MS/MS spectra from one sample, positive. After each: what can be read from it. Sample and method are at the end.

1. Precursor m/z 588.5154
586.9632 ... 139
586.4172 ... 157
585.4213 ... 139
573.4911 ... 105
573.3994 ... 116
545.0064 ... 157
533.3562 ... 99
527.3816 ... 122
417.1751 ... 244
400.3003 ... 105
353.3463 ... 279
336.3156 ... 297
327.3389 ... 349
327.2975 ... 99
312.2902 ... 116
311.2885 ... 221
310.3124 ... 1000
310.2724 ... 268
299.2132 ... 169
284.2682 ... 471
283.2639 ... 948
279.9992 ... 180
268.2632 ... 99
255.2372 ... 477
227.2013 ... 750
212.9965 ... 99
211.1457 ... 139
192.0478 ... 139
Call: Ion formula probably C34H70NO6+. This scan alone may not settle the call. tR 10.4 min.

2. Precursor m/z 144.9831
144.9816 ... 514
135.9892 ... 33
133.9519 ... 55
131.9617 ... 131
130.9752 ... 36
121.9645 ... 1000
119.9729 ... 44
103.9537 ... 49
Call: Ion formula probably C5H2N2NaS+. This scan alone may not settle the call. Some main peaks are unassigned, so the spectrum may be mixed. tR 10.4 min.

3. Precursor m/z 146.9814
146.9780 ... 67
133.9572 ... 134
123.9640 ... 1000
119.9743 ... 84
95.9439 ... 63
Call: Likely inorganic or metal-containing ion. This scan alone may not settle the call. tR 10.4 min.

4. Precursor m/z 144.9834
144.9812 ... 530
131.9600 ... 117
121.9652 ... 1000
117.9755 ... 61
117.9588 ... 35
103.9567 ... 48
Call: Likely inorganic or metal-containing ion. tR 10.5 min.

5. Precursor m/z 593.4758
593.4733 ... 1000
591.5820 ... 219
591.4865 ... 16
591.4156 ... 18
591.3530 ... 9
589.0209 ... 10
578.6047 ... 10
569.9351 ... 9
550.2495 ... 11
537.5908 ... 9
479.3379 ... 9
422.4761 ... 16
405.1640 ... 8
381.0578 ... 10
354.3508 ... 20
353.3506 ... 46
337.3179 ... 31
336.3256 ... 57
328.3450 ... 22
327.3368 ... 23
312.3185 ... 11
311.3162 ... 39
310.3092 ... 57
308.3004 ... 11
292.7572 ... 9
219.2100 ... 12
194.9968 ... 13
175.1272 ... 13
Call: Ion formula probably C36H65O6+. This scan alone may not settle the call. tR 10.4 min.

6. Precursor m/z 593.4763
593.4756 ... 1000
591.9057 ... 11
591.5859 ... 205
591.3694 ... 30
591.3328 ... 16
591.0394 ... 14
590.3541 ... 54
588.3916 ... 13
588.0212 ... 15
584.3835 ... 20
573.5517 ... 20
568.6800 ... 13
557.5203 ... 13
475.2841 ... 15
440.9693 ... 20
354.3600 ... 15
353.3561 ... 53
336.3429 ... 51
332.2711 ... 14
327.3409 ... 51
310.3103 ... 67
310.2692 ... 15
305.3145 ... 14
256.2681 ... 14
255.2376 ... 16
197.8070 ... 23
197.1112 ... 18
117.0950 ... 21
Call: Ion formula probably C36H65O6+. This scan alone may not settle the call. tR 10.4 min.

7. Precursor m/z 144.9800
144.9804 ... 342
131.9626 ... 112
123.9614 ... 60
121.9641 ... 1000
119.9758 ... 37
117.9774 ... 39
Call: Likely inorganic or metal-containing ion. tR 10.4 min.

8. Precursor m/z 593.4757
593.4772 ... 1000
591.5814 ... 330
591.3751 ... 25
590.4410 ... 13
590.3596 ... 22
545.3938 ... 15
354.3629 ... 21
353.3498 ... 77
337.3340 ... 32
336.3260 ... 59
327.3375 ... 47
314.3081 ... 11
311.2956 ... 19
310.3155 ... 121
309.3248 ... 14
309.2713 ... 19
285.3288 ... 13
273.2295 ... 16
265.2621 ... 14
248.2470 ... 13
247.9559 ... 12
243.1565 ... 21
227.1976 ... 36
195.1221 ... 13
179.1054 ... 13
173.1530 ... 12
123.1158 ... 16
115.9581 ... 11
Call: Ion formula probably C36H65O6+. This scan alone may not settle the call. tR 10.4 min.

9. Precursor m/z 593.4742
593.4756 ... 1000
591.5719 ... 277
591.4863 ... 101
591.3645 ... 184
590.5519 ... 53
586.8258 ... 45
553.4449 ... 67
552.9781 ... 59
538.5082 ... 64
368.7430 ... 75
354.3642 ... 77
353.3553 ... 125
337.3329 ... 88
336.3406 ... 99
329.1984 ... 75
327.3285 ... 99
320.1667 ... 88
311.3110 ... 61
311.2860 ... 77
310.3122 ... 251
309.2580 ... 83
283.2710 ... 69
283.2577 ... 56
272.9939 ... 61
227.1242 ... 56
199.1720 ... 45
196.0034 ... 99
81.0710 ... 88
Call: Ion formula probably C36H65O6+. This scan alone may not settle the call. tR 10.4 min.

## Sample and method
Organism: Homo sapiens
MS platform: maXis
Study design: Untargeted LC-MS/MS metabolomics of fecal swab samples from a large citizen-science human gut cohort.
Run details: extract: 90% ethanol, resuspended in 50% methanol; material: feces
Data set: AmericanGut3K dataset
Keywords: Fecal
